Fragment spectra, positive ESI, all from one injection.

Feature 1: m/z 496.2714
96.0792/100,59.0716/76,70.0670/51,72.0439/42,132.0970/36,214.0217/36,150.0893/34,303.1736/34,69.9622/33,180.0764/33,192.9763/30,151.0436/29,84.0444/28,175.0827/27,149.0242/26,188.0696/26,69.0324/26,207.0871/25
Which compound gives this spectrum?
Small ions: 84.0444 C4H6NO+, 72.0439 C3H6NO+. Possible markers: 84.0444 (glutamate or glutamine fragment). Formula: undetermined. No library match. RT 1.1 min.

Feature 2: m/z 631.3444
70.0647/100 (C4H8N+),132.1004/61 (C6H14NO2+),150.0544/48 (C8H8NO2+),86.0969/45 (C5H12N+),72.0440/14 (C3H6NO+),114.0906/13 (C6H12NO+),100.0383/11 (C4H6NO2+),72.0801/10 (C4H10N+),205.0966/10 (C11H13N2O2+),189.0995/7,203.1359/6,55.0545/6 (C4H7+),71.0659/5,233.0885/5 (C7H13N4O5+),151.0593/5
What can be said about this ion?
[M+H]+ of C31H46N6O8; a weak lead is Cc1ccc(C(=O)NC2C(=O)NC(C(C)C)C(=O)N3CCCC3C(=O)N(C)CC(=O)N(C)C(C(C)C)C(=O)OC2C)c(N)c1O or something close to it. Another ion of the same compound would help confirm this. Estimated probability 0.65. RT 1.7 min.

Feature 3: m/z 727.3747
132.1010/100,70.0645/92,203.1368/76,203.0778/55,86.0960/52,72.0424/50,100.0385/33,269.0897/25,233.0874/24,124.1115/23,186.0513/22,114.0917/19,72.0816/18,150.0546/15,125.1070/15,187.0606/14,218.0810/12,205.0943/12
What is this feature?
Small ions: 86.0960 C5H12N+, 72.0816 C4H10N+, 70.0645 C4H8N+. Possible markers: 86.0960 (leucine or isoleucine immonium), 70.0645 (proline immonium). Formula: undetermined. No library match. RT 1.8 min.

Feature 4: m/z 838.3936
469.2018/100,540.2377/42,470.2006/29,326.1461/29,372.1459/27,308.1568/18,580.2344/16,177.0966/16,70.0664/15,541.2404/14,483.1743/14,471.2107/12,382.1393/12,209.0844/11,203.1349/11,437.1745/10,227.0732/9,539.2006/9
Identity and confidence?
Small ions: 70.0664 C4H8N+. Formula: undetermined. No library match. RT 1.6 min.

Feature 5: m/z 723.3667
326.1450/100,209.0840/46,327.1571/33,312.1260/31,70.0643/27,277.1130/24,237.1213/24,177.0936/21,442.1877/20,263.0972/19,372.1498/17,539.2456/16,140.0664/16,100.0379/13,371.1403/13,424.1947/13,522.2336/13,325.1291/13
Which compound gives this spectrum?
Small ions: 70.0643 C4H8N+. Possible markers: 70.0643 (proline immonium). Formula: undetermined. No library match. RT 2.1 min.

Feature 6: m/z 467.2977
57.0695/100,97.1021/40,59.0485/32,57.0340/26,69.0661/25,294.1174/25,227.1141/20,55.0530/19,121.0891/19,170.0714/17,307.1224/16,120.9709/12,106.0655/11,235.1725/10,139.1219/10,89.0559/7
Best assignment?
Small ions: 106.0655 C7H8N+, 97.1021 C7H13+, 59.0485 C3H7O+, 57.0695 C4H9+, 57.0340 C3H5O+, 55.0530 C4H7+. Formula: undetermined. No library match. RT 2.6 min.

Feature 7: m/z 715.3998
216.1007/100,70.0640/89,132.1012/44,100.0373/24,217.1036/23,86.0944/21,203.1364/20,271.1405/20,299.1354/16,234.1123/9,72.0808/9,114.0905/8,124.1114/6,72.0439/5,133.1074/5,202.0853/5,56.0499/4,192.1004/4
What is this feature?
Small ions: 72.0808 C4H10N+, 72.0439 C3H6NO+, 70.0640 C4H8N+. Possible markers: 70.0640 (proline immonium). Formula: undetermined. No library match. RT 2.1 min.

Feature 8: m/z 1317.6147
1317.6088/100 (C64H86N12NaO17+ (precursor)),1204.5217/31,1205.5084/30,1205.5533/17,1020.3934/12,1206.5233/11,806.2910/8,1091.4375/8,1290.6063/7 (C63H85N11NaO17+),1289.5963/7,1207.5306/7,990.4332/6,1134.4690/6,991.4202/5,1133.4867/4,1092.4274/4,919.3499/4,992.4708/4
Annotation?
Tentative composition C64H86N12NaO17+. Estimated probability 0.57. RT 2.5 min.

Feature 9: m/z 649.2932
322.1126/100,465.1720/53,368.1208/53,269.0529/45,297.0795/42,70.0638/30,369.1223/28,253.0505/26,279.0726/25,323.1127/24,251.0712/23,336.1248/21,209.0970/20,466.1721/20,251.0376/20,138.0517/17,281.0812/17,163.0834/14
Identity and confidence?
Small ions: 70.0638 C4H8N+. Possible markers: 70.0638 (proline immonium). Formula: undetermined. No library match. RT 1.8 min.

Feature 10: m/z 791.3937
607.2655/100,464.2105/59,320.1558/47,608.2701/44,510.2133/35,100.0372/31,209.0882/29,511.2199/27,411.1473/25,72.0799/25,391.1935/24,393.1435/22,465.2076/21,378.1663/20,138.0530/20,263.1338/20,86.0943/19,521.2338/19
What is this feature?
Small ions: 72.0799 C4H10N+. Formula: undetermined. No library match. RT 2.1 min.

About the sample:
Organism or sample type: Antarctic bacteria
Mass spectrometer: Agilent QTOF
Study design: Antarctic bacterial strains were grown in several culture media and exposed to elicitors (sodium nitroprusside, lipopolysaccharide, coculture) to activate silent secondary metabolite production. Ethyl acetate extracts were profiled by LC-QTOF-MS/MS and molecular networking, with uninoculated media as controls.
Treatment: lipopolysaccharide (LPS)
Medium: YES
Study: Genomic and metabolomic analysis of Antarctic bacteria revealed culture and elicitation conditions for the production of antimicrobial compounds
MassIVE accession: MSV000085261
